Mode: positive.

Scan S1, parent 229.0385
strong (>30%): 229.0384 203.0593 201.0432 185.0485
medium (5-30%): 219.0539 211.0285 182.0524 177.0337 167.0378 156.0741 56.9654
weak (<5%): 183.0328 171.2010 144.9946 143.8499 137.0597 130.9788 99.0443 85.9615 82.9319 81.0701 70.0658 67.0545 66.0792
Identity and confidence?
Reads as metal adduct ion. Observed at 1.2 min.

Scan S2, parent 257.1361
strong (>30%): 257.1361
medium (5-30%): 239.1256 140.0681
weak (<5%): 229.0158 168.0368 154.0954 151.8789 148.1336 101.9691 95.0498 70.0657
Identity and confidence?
Mass differences fit H2O to 239.1256. Small ions: 148.1336 C7H18NO2+, 70.0657 C4H8N+. No formula scored well. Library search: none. Observed at 1.2 min.

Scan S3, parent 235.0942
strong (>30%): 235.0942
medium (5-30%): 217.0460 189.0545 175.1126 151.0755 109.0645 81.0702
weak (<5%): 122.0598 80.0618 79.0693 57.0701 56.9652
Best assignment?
Tentative composition C11H16NaO4+. This ion alone may not settle the call. Observed at 1.2 min.

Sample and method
Mass spectrometer: Q Exactive
Method: C18 RP-UHPLC Q Exactive positive
Run type: blank
Study: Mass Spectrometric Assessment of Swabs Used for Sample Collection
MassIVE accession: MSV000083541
